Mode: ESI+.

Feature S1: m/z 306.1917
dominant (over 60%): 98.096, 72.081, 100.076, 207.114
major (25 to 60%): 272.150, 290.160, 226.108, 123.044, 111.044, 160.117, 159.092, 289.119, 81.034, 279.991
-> Best ion formula, uncertain: C14H28NO6+. Confidence 0.68. Retention time: 0.8 min.
Ranked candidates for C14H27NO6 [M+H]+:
amiprilose, CN(C)CCCOC1C(C(O)CO)OC2OC(C)(C)OC21 (11%)
other (89%)
Peak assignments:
72.081 = C4H10N+
81.034 = C5H5O+
98.096 = C6H12N+
100.076 = C5H10NO+
111.044 = C6H7O2+
123.044 = C7H7O2+
226.108 = C11H16NO4+ loss of C3H12O2
272.150 = C13H22NO5+ loss of CH6O
290.160 = C13H24NO6+ loss of CH4

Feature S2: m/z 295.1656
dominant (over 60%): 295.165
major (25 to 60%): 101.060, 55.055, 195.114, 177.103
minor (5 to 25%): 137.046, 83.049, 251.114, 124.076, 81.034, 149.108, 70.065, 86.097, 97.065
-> Best ion formula, uncertain: C15H23N2O4+. Confidence 0.81. Retention time: 0.8 min.
Peak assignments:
55.055 = C4H7+
70.065 = C4H8N+
81.034 = C5H5O+
83.049 = C5H7O+
86.097 = C5H12N+
97.065 = C6H9O+
101.060 = C5H9O2+
124.076 = C7H10NO+
149.108 = C9H13N2+
177.103 = C10H13N2O+
195.114 = C10H15N2O2+
295.165 = C15H23N2O4+ precursor

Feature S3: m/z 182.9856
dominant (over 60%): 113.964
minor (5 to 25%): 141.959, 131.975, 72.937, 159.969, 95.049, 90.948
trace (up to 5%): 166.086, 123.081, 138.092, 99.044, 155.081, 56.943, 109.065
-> Reads as inorganic or metal-containing ion. Confidence 0.80. Retention time: 0.8 min.

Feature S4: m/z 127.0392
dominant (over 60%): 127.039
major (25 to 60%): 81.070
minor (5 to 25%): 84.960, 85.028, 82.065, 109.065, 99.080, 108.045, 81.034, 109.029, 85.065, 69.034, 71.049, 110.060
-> Best ion formula, uncertain: C6H7O3+. This scan alone may not settle the call. Retention time: 0.8 min.

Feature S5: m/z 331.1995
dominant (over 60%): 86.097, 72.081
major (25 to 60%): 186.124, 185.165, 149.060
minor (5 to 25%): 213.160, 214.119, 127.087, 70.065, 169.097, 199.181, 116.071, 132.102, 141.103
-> Fragments with one fitting formula: 169.097 C8H13N2O2+, 141.103 C7H13N2O+, 132.102 C6H14NO2+, 127.087 C6H11N2O+, 116.071 C5H10NO2+, 86.097 C5H12N+, 72.081 C4H10N+, 70.065 C4H8N+. Commonly read as 86.097 (leucine or isoleucine immonium), though other structures fit. No formula scored well. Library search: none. Retention time: 0.8 min.

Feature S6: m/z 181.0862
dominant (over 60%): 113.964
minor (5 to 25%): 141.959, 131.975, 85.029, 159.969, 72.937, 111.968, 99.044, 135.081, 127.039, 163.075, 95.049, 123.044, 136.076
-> Best ion formula, uncertain: C10H13O3+. Much of the strong signal is not assigned to this ion. Retention time: 0.8 min.

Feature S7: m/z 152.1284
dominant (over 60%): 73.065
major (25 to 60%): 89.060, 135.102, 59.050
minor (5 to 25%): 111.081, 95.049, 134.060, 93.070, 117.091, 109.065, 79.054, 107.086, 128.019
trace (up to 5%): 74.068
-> Tentatively 2-(2-Ethoxyethoxy)ethanol, CCOCCOCCO (C6H14O3, [M+NH4]+). Likely class: Organooxygen compounds. Confidence 0.69. Retention time: 0.8 min.
Ranked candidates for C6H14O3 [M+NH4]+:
2-(2-Ethoxyethoxy)ethanol, CCOCCOCCO (69%)
other (31%)
Peak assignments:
59.050 = C3H7O+ loss of C3H11NO2
73.065 = C4H9O+ loss of C2H9NO2
89.060 = C4H9O2+ loss of C2H9NO
117.091 = C6H13O2+ loss of H2O + NH3
135.102 = C6H15O3+ loss of NH3

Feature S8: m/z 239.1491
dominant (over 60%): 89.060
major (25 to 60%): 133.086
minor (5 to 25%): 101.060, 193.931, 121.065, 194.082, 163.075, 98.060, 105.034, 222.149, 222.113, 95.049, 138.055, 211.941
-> Best ion formula, uncertain: C10H23O6+. Confidence 0.83. Retention time: 0.9 min.
Ranked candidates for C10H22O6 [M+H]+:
pentaethylene glycol, OCCOCCOCCOCCOCCO (35%)
other (65%)
Peak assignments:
89.060 = C4H9O2+
95.049 = C6H7O+
101.060 = C5H9O2+
105.034 = C7H5O+
121.065 = C8H9O+
133.086 = C6H13O3+

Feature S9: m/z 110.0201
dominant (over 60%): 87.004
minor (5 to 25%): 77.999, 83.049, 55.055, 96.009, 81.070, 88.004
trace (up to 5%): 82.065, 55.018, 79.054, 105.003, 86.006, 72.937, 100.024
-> Reads as magnesium adduct ion (MgC2H4N3O+). This scan alone may not settle the call. Confidence 0.89. Retention time: 0.9 min.

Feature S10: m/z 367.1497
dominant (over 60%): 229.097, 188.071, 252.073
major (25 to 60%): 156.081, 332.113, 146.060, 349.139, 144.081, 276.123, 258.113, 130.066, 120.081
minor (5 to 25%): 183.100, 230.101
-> [M+H]+ of C17H22N2O7; a weak lead is 1-beta-D-Glucopyranosyl-L-tryptophan, NC(Cc1cn(C2OC(CO)C(O)C(O)C2O)c2ccccc12)C(=O)O or something close to it. Confidence 0.70. Retention time: 0.9 min.
Ranked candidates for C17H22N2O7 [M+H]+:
1-beta-D-Glucopyranosyl-L-tryptophan, NC(Cc1cn(C2OC(CO)C(O)C(O)C2O)c2ccccc12)C(=O)O (16%)
Tryptophan 2-C-mannoside, NC(Cc1c(C2OC(CO)C(O)C(O)C2O)[nH]c2ccccc12)C(=O)O (11%)
other (73%)
Peak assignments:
120.081 = C8H10N+
130.066 = C9H8N+
144.081 = C10H10N+
146.060 = C9H8NO+
156.081 = C11H10N+
188.071 = C11H10NO2+
229.097 = C13H13N2O2+
258.113 = C15H16NO3+
276.123 = C15H18NO4+ loss of C2H5NO3
332.113 = C17H18NO6+ loss of H2O + NH3
349.139 = C17H21N2O6+ loss of H2O

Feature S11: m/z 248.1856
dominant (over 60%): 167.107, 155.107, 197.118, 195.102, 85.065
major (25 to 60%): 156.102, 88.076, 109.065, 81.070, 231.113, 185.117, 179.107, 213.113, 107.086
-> Best ion formula, uncertain: C12H26NO4+. Confidence 0.56. Retention time: 0.9 min.
Peak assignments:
81.070 = C6H9+
85.065 = C5H9O+
107.086 = C8H11+
109.065 = C7H9O+
155.107 = C9H15O2+ loss of C3H11NO2
167.107 = C10H15O2+ loss of C2H11NO2
185.117 = C10H17O3+ loss of C2H9NO

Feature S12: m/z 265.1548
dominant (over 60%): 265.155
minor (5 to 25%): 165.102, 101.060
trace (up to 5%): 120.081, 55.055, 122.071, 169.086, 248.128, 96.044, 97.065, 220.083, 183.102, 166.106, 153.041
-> Best ion formula, uncertain: C14H21N2O3+. Confidence 0.83. Retention time: 0.9 min.
Peak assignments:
55.055 = C4H7+
96.044 = C5H6NO+
97.065 = C6H9O+
101.060 = C5H9O2+
120.081 = C8H10N+
165.102 = C9H13N2O+
169.086 = C9H13O3+ loss of C5H8N2
183.102 = C10H15O3+ loss of C4H6N2
248.128 = C14H18NO3+ loss of NH3
265.155 = C14H21N2O3+ precursor

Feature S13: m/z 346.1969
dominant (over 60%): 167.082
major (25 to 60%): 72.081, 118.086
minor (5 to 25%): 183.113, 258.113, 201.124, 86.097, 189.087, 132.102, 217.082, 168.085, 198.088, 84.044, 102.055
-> [M+H]+ of C15H27N3O6; a weak lead is Glu-Val-Val, CC(C)C(NC(=O)C(NC(=O)C(N)CCC(=O)O)C(C)C)C(=O)O or something close to it. Likely class: Polypeptides. Confidence 0.52. Retention time: 0.9 min.
Ranked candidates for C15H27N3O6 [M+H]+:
Glu-Val-Val, CC(C)C(NC(=O)C(NC(=O)C(N)CCC(=O)O)C(C)C)C(=O)O (41%)
other (59%)
Peak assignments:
72.081 = C4H10N+
84.044 = C4H6NO+
86.097 = C5H12N+
102.055 = C4H8NO2+
118.086 = C5H12NO2+
132.102 = C6H14NO2+
167.082 = C8H11N2O2+
183.113 = C9H15N2O2+
189.087 = C7H13N2O4+
198.088 = C8H12N3O3+
201.124 = C9H17N2O3+
217.082 = C8H13N2O5+

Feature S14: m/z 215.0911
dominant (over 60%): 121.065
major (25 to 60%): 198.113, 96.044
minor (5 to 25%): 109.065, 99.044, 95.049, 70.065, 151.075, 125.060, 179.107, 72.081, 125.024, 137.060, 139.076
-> Mass differences fit CH2O2 + H2O to 151.075. Fragments with one fitting formula: 139.076 C8H11O2+, 137.060 C8H9O2+, 125.060 C7H9O2+, 125.024 C6H5O3+, 121.065 C8H9O+, 109.065 C7H9O+, 99.044 C5H7O2+, 96.044 C5H6NO+, 95.049 C6H7O+, 72.081 C4H10N+, 70.065 C4H8N+. Commonly read as 70.065 (proline immonium), though other structures fit. No formula scored well. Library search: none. Retention time: 0.9 min.

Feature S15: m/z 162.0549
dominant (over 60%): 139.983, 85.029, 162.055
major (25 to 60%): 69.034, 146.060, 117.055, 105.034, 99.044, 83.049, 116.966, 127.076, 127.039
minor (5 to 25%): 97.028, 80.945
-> Best ion formula, uncertain: C9H8NO2+. Retention time: 0.9 min.

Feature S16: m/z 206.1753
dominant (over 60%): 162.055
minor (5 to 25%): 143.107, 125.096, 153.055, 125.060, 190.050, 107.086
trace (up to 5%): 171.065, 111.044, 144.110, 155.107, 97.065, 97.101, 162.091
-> C10H24NO3+; most likely C10H20O3 as [M+NH4]+. No structure assigned. Much of the strong signal is not assigned to this ion. Retention time: 0.9 min.

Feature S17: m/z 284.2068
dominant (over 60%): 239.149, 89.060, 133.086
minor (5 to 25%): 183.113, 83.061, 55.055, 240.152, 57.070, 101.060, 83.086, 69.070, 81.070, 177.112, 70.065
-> C12H30NO6+; most likely C12H26O6 as [M+NH4]+. No structure assigned. Likely class: Organooxygen compounds. This scan alone may not settle the call. Confidence 0.86. Retention time: 0.9 min.
Ranked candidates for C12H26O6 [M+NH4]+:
3,6,9,12,15-Pentaoxaheptadecan-1-ol, CCOCCOCCOCCOCCOCCO (49%)
other (51%)
Peak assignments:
55.055 = C4H7+
57.070 = C4H9+
69.070 = C5H9+
81.070 = C6H9+
83.086 = C6H11+
89.060 = C4H9O2+
101.060 = C5H9O2+
133.086 = C6H13O3+
239.149 = C10H23O6+ loss of C2H7N

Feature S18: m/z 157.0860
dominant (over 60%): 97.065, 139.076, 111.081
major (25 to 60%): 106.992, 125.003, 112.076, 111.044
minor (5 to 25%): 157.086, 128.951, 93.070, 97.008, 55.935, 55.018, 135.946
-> C8H13O3+; most likely C8H12O3 as [M+H]+. No structure assigned. Confidence 0.86. Retention time: 0.9 min.
Ranked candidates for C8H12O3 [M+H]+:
6-(2-oxopropyl)oxan-2-one, CC(=O)CC1CCCC(=O)O1 (7%)
5-butanoyloxolan-2-one, CCCC(=O)C1CCC(=O)O1 (7%)
3-(3-oxobutyl)oxolan-2-one, CC(=O)CCC1CCOC1=O (4%)
other (82%)
Peak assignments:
55.018 = C3H3O+
93.070 = C7H9+ loss of CH2O2 + H2O
97.065 = C6H9O+ loss of C2H4O2
111.044 = C6H7O2+ loss of C2H6O
111.081 = C7H11O+ loss of CH2O2
139.076 = C8H11O2+ loss of H2O
157.086 = C8H13O3+ precursor

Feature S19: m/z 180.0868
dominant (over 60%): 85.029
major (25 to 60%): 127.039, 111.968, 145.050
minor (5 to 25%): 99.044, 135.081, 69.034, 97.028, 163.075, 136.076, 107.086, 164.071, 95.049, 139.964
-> C6H14NO5+; most likely C6H10O5 as [M+NH4]+. No structure assigned. Confidence 0.81. Retention time: 0.9 min.
Ranked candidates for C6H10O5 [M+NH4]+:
1,6-anhydro-b-glucose, OC1C2COC(O2)C(O)C1O (13%)
3,6-anhydro-galactose, OC1OC2COC(C1O)C2O (5%)
3-Deoxyglucosone, O=CC(=O)CC(O)C(O)CO (4%)
2,5-Anhydro-mannose, O=CC1OC(CO)C(O)C1O (4%)
O=CC(O)C(O)C1OC1CO (3%)
other (71%)
Peak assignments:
69.034 = C4H5O+
85.029 = C4H5O2+ loss of C2H9NO3
97.028 = C5H5O2+ loss of CH9NO3
99.044 = C5H7O2+ loss of CH7NO3
127.039 = C6H7O3+ loss of 2 H2O + NH3
145.050 = C6H9O4+ loss of H2O + NH3

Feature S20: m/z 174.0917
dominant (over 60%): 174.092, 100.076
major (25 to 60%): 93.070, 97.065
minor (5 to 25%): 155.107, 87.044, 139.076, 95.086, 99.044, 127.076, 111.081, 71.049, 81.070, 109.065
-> Fragments with one fitting formula: 95.086 C7H11+, 93.070 C7H9+, 81.070 C6H9+. Tentative formulas, best first: C11H12NO+ 0.49. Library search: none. Retention time: 0.9 min.

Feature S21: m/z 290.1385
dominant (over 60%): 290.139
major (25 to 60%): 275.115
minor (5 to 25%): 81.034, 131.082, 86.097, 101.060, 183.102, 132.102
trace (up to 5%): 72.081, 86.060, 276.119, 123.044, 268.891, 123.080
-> Best ion formula, uncertain: C16H20NO4+. Confidence 0.59. Retention time: 1.0 min.
Peak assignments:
72.081 = C4H10N+
81.034 = C5H5O+
86.060 = C4H8NO+
86.097 = C5H12N+
101.060 = C5H9O2+
123.044 = C7H7O2+
123.080 = C8H11O+
132.102 = C6H14NO2+
183.102 = C10H15O3+
275.115 = C15H17NO4+•
290.139 = C16H20NO4+ precursor

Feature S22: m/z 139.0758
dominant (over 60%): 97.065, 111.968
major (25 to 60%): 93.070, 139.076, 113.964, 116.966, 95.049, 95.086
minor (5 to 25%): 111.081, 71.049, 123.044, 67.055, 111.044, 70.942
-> Best ion formula, uncertain: C8H11O2+. This scan alone may not settle the call. Confidence 0.81. Retention time: 1.0 min.
Peak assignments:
67.055 = C5H7+ loss of C3H4O2
71.049 = C4H7O+ loss of C4H4O
93.070 = C7H9+ loss of CH2O2
95.049 = C6H7O+ loss of C2H4O
95.086 = C7H11+ loss of CO2
97.065 = C6H9O+ loss of C2H2O
111.044 = C6H7O2+ loss of C2H4
111.081 = C7H11O+ loss of CO
123.044 = C7H7O2+ loss of CH4
139.076 = C8H11O2+ precursor

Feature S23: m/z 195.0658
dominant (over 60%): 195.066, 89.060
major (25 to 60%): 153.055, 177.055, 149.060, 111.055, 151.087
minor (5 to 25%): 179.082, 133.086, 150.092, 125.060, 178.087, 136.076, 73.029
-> Mass differences fit H2O to 177.055, C2H2O to 153.055, CH2O2 to 149.060. Fragments with one fitting formula: 153.055 C8H9O3+, 133.086 C6H13O3+, 125.060 C7H9O2+, 89.060 C4H9O2+, 73.029 C3H5O2+. Commonly read as 133.086 (polyethylene glycol unit), 89.060 (polyethylene glycol unit), though other structures fit. No formula scored well. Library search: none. Retention time: 1.0 min.

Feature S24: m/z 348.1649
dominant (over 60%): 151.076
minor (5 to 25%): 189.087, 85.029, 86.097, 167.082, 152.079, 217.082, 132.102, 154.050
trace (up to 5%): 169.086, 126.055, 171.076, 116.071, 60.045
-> Likely COc1cc(CCO)ccc1OC1OC(CO)C(O)C(O)C1O or a close isomer (C15H22O8, [M+NH4]+). Confidence 0.75. Retention time: 1.0 min.
Ranked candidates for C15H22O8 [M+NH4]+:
COc1cc(CCO)ccc1OC1OC(CO)C(O)C(O)C1O (11%)
COc1cc(CCOC2OC(CO)C(O)C(O)C2O)ccc1O (8%)
COc1ccc(CCO)cc1OC1OC(CO)C(O)C(O)C1O (in silico) (3%)
other (78%)
Peak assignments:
85.029 = C4H5O2+
151.076 = C9H11O2+
154.050 = C7H8NO3+
169.086 = C9H13O3+

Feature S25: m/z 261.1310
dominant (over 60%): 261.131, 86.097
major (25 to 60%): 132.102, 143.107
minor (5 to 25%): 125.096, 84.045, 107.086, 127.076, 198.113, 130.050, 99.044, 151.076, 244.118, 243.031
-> Fragments with one fitting formula: 132.102 C6H14NO2+, 125.096 C8H13O+, 107.086 C8H11+, 86.097 C5H12N+, 84.045 C4H6NO+. Commonly read as 86.097 (leucine or isoleucine immonium), 84.045 (glutamate or glutamine fragment), though other structures fit. No formula scored well. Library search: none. Retention time: 1.0 min.

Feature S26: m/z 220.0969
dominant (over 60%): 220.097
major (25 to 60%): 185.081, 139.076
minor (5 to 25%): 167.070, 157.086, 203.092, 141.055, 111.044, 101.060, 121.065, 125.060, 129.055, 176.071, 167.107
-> Ion formula C12H14NO3+; adduct and structure open. This scan alone may not settle the call. Confidence 0.98. Retention time: 1.0 min.
Peak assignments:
101.060 = C5H9O2+
111.044 = C6H7O2+
121.065 = C8H9O+ loss of C4H5NO2
125.060 = C7H9O2+ loss of C5H5NO
129.055 = C6H9O3+ loss of C6H5N
139.076 = C8H11O2+ loss of C4H3NO
141.055 = C7H9O3+ loss of C5H5N
167.070 = C9H11O3+ loss of C3H3N
176.071 = C10H10NO2+ loss of C2H4O
220.097 = C12H14NO3+ precursor

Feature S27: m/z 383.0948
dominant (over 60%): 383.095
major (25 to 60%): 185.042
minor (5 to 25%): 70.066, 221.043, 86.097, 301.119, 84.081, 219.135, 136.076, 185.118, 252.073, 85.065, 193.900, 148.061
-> Mass differences fit C6H10O5 to 221.043. Fragments with one fitting formula: 148.061 C5H10NO4+, 136.076 C8H10NO+, 86.097 C5H12N+, 85.065 C5H9O+, 84.081 C5H10N+, 70.066 C4H8N+. Commonly read as 136.076 (tyrosine immonium), 86.097 (leucine or isoleucine immonium), 84.081 (lysine or pipecolate immonium), though other structures fit. No formula scored well. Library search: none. Retention time: 1.0 min.

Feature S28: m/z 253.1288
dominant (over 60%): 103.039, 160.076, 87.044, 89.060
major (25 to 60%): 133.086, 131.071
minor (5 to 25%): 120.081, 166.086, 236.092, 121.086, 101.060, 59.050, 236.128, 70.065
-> Mass differences fit C5H8O4 to 121.086. Fragments with one fitting formula: 133.086 C6H13O3+, 131.071 C6H11O3+, 121.086 C5H13O3+, 120.081 C8H10N+, 103.039 C4H7O3+, 101.060 C5H9O2+, 89.060 C4H9O2+, 87.044 C4H7O2+, 70.065 C4H8N+, 59.050 C3H7O+. Commonly read as 133.086 (polyethylene glycol unit), 120.081 (phenylalanine immonium), 89.060 (polyethylene glycol unit), though other structures fit. Tentative formulas, best first: C11H17N4O3+ 0.28. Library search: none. Retention time: 1.0 min.

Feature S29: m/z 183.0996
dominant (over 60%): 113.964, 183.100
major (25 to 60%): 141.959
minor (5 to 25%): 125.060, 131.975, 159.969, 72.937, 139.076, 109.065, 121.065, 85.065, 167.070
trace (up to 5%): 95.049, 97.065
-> Best ion formula, uncertain: C6H11N6O+. This scan alone may not settle the call. Much of the strong signal is not assigned to this ion. Retention time: 1.0 min.

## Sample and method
Source: Homo sapiens
Mass spectrometer: Q Exactive
Study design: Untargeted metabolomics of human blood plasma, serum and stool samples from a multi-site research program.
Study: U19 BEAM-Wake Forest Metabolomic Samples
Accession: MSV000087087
